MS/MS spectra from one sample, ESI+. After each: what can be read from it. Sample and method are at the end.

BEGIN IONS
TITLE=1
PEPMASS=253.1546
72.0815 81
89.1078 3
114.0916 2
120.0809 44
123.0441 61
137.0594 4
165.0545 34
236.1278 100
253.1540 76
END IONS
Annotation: Likely N-(4-aminobutyl)-3-(3,4-dihydroxyphenyl)propanimidic acid, NCCCCNC(=O)CCc1ccc(O)c(O)c1 (C13H20N2O3, [M+H]+). RT 0.5 min.
Candidates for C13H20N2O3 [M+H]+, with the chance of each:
- N-(4-aminobutyl)-3-(3,4-dihydroxyphenyl)propanimidic acid, NCCCCNC(=O)CCc1ccc(O)c(O)c1 0.76
- other 0.24
Peak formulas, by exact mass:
- 72.0815 C4H10N+ from *CCCCN
- 120.0809 C8H10N+
- 123.0441 C7H7O2+ from *Cc1ccc(O)c(O)c1
- 137.0594 C8H9O2+ from *CCc1ccc(O)c(O)c1
- 165.0545 C9H9O3+ from *C(=O)CCc1ccc(O)c(O)c1
- 236.1278 C13H18NO3+
- 253.1540 C13H21N2O3+ (precursor)

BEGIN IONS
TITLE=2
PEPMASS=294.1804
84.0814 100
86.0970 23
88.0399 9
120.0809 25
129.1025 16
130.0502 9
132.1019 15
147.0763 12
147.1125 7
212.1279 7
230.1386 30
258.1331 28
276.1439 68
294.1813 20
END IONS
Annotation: Ion C15H24N3O3+, likely [M+H]+ of C15H23N3O3; structure open. RT 0.5 min.
Candidates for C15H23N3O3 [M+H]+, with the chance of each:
- Lysylphenylalanine, NCCCCC(N)C(=O)NC(Cc1ccccc1)C(=O)O 0.47
- phenylalanyllysine, NCCCCC(NC(=O)C(N)Cc1ccccc1)C(=O)O 0.06
- other 0.47
Peak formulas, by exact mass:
- 84.0814 C5H10N+
- 86.0970 C5H12N+
- 88.0399 C3H6NO2+
- 120.0809 C8H10N+
- 129.1025 C6H13N2O+
- 130.0502 C5H8NO3+
- 132.1019 C6H14NO2+
- 147.0763 C5H11N2O3+
- 147.1125 C6H15N2O2+
- 212.1279 C11H18NO3+
- 294.1813 C15H24N3O3+ (precursor)

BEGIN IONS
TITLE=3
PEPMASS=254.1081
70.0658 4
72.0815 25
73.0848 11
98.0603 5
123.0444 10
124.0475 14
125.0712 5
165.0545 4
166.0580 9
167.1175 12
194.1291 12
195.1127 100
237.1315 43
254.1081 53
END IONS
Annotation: By mass alone: 72.0815 C4H10N+. RT 0.5 min.

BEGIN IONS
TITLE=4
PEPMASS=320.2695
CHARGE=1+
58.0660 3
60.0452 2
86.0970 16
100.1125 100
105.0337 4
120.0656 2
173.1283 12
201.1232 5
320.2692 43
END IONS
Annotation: By mass alone: 100.1125 C6H14N+, 86.0970 C5H12N+. Tentative formulas, best first: C19H34N3O+ (score 0.47, explains 54%). RT 0.5 min.

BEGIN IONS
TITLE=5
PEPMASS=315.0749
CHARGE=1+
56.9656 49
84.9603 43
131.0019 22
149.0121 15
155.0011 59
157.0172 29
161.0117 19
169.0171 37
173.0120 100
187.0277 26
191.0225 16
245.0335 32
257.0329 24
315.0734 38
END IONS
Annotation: Reads as calcium adduct ion (CaC12H19O7+). RT 0.5 min.

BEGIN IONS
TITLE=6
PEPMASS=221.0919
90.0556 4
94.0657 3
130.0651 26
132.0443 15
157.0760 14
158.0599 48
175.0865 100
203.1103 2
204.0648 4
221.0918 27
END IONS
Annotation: Tentatively Oxindolylalanine, NC(CC1C(=O)Nc2ccccc21)C(=O)O (C11H12N2O3, [M+H]+). RT 0.6 min.
Candidates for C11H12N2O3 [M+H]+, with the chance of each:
- Oxindolylalanine, NC(CC1C(=O)Nc2ccccc21)C(=O)O 0.64
- O=C(O)C1CC2c3ccccc3NOC2N1 0.04
- 2-(3-amino-2-oxo-3,4-dihydro-1H-quinolin-4-yl)acetic acid, NC1C(=O)Nc2ccccc2C1CC(=O)O 0.04
- O=C(O)C1CC2(O)c3ccccc3NC2N1 0.03
- other 0.25
Peak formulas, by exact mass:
- 90.0556 C3H8NO2+
- 130.0651 C9H8N+
- 132.0443 C8H6NO+
- 157.0760 C10H9N2+
- 158.0599 C10H8NO+
- 175.0865 C10H11N2O+
- 221.0918 C11H13N2O3+ (precursor)

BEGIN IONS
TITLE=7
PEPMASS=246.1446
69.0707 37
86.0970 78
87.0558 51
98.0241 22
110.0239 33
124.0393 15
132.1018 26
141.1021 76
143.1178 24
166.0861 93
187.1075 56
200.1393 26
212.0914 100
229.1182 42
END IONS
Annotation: Ion C10H20N3O4+, likely [M+H]+ of C10H19N3O4; structure open. RT 0.6 min.
Candidates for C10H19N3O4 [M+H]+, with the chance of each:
- Asparaginyl-Isoleucine, CCC(C)C(NC(=O)C(N)CC(N)=O)C(=O)O 0.18
- Asn-Leu, CC(C)CC(NC(=O)C(N)CC(N)=O)C(=O)O 0.04
- other 0.78
Peak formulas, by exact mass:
- 69.0707 C5H9+
- 86.0970 C5H12N+
- 87.0558 C3H7N2O+
- 98.0241 C4H4NO2+
- 110.0239 C5H4NO2+
- 124.0393 C6H6NO2+
- 132.1018 C6H14NO2+
- 141.1021 C7H13N2O+
- 143.1178 C7H15N2O+
- 166.0861 C9H12NO2+
- 187.1075 C8H15N2O3+
- 200.1393 C9H18N3O2+
- 229.1182 C10H17N2O4+

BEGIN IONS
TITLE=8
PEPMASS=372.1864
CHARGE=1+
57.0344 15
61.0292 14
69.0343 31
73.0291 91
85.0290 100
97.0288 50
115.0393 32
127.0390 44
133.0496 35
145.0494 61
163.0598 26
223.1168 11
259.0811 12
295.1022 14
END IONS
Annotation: Tentatively CCCOC1OC(COC2OCC(O)C(O)C2O)C(O)C(O)C1O or a related isomer (C14H26O10, [M+NH4]+). RT 0.6 min.
Candidates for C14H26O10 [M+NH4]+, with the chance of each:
- CCCOC1OC(COC2OCC(O)C(O)C2O)C(O)C(O)C1O 0.25
- CC(C)OC1OC(COC2OCC(O)C(O)C2O)C(O)C(O)C1O 0.04
- other 0.71
Peak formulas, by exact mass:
- 57.0344 C3H5O+
- 61.0292 C2H5O2+
- 69.0343 C4H5O+
- 73.0291 C3H5O2+
- 85.0290 C4H5O2+
- 97.0288 C5H5O2+
- 115.0393 C5H7O3+
- 127.0390 C6H7O3+
- 133.0496 C5H9O4+
- 145.0494 C6H9O4+
- 163.0598 C6H11O5+
- 259.0811 C11H15O7+
- 295.1022 C11H19O9+

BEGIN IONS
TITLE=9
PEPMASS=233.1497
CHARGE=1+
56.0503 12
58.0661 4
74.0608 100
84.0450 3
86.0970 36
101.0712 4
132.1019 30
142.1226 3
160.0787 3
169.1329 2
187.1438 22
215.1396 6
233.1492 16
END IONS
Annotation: Ion C10H21N2O4+, likely [M+H]+ of C10H20N2O4; structure open. RT 0.6 min.
Candidates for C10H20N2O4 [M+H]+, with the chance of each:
- Threonylleucine, CC(C)CC(NC(=O)C(N)C(C)O)C(=O)O 0.30
- Thr-Ile, CCC(C)C(NC(=O)C(N)C(C)O)C(=O)O 0.10
- other 0.60
Peak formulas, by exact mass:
- 56.0503 C3H6N+
- 58.0661 C3H8N+
- 74.0608 C3H8NO+
- 86.0970 C5H12N+
- 132.1019 C6H14NO2+
- 187.1438 C9H19N2O2+
- 215.1396 C10H19N2O3+
- 233.1492 C10H21N2O4+ (precursor)

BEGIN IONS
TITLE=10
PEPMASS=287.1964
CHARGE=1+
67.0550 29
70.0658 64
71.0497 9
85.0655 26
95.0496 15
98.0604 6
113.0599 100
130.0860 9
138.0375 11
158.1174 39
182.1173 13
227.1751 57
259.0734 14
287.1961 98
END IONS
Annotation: Tentative composition C14H27N2O4+. RT 0.6 min.
Peak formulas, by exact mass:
- 67.0550 C5H7+
- 70.0658 C4H8N+
- 71.0497 C4H7O+
- 85.0655 C5H9O+
- 95.0496 C6H7O+
- 98.0604 C5H8NO+
- 113.0599 C6H9O2+
- 130.0860 C6H12NO2+
- 158.1174 C8H16NO2+
- 182.1173 C10H16NO2+
- 227.1751 C12H23N2O2+
- 287.1961 C14H27N2O4+ (precursor)

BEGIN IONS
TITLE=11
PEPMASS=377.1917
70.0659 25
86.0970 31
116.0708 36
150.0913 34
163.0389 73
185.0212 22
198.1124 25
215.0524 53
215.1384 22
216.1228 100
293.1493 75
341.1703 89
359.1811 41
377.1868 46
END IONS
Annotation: Ion C16H29N2O8+, likely [M+H]+ of C16H28N2O8; structure open. RT 0.6 min.
Candidates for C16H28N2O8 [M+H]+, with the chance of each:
- CC(C)C(NCC(=O)C(O)C(O)C(O)CO)C(=O)N1CCCC1C(=O)O (in silico) 0.09
- CC(C)C(NCC1(O)OC(CO)C(O)C1O)C(=O)N1CCCC1C(=O)O (in silico) 0.05
- other 0.86
Peak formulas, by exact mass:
- 70.0659 C4H8N+
- 86.0970 C5H12N+
- 116.0708 C5H10NO2+
- 150.0913 C9H12NO+
- 163.0389 C9H7O3+
- 198.1124 C10H16NO3+
- 215.1384 C10H19N2O3+
- 216.1228 C10H18NO4+
- 293.1493 C15H21N2O4+
- 341.1703 C16H25N2O6+
- 359.1811 C16H27N2O7+

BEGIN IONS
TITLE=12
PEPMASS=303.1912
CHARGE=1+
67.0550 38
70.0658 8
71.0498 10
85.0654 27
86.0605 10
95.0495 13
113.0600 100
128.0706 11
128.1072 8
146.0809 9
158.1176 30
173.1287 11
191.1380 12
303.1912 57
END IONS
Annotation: Tentative composition C14H27N2O5+. The call may need more than this one scan. RT 0.6 min.
Peak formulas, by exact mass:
- 67.0550 C5H7+
- 70.0658 C4H8N+
- 71.0498 C4H7O+
- 85.0654 C5H9O+
- 86.0605 C4H8NO+
- 95.0495 C6H7O+
- 113.0600 C6H9O2+
- 128.0706 C6H10NO2+
- 128.1072 C7H14NO+
- 146.0809 C6H12NO3+
- 158.1176 C8H16NO2+
- 173.1287 C8H17N2O2+
- 303.1912 C14H27N2O5+ (precursor)

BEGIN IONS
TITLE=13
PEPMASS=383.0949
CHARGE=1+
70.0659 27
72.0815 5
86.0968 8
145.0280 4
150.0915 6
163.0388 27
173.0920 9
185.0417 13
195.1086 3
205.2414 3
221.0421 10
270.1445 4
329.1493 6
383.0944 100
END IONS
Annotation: Losses from the precursor: C6H10O5 to 221.0421. By mass alone: 173.0920 C7H13N2O3+, 150.0915 C9H12NO+, 86.0968 C5H12N+, 72.0815 C4H10N+, 70.0659 C4H8N+. Tentative formulas, best first: C14H19N6O3S2+ (score 0.24, explains 78%). RT 0.7 min.

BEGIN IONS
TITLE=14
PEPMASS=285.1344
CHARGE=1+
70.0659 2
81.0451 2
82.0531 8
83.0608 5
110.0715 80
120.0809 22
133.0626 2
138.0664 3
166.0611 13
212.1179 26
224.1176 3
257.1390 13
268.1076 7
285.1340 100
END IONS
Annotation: Likely CYCLO(-HIS-PHE), O=C1NC(Cc2cnc[nH]2)C(=O)NC1Cc1ccccc1 or a close isomer (C15H16N4O2, [M+H]+). Likely class: Carboxylic acids and derivatives. RT 0.7 min.
Candidates, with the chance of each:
- CYCLO(-HIS-PHE), O=C1NC(Cc2cnc[nH]2)C(=O)NC1Cc1ccccc1 as [M+H]+ 0.71
- Phe-his, NC(Cc1ccccc1)C(=O)NC(Cc1cnc[nH]1)C(=O)O as [M+H-H2O]+ 0.09
- other 0.20
Peak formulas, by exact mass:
- 83.0608 C4H7N2+
- 110.0715 C5H8N3+
- 120.0809 C8H10N+
- 166.0611 C7H8N3O2+
- 212.1179 C13H14N3+
- 257.1390 C14H17N4O+
- 268.1076 C15H14N3O2+
- 285.1340 C15H17N4O2+ (precursor)

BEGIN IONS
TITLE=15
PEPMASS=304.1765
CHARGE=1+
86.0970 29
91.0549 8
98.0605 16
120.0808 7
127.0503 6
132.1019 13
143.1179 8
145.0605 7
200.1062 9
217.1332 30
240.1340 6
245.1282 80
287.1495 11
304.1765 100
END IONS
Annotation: Likely N=C(N)NCCCC1NC(=O)C(Cc2ccccc2)NC1=O or a close isomer (C15H21N5O2, [M+H]+). RT 0.7 min.
Candidates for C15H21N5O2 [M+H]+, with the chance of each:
- N=C(N)NCCCC1NC(=O)C(Cc2ccccc2)NC1=O 0.72
- other 0.28
Peak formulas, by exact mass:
- 86.0970 C5H12N+
- 91.0549 C7H7+
- 98.0605 C5H8NO+
- 120.0808 C8H10N+
- 127.0503 C5H7N2O2+
- 132.1019 C6H14NO2+
- 143.1179 C7H15N2O+
- 217.1332 C13H17N2O+
- 245.1282 C14H17N2O2+
- 287.1495 C15H19N4O2+
- 304.1765 C15H22N5O2+ (precursor)

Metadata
Acquired on: Orbitrap
Run type: pooled QC
Accession: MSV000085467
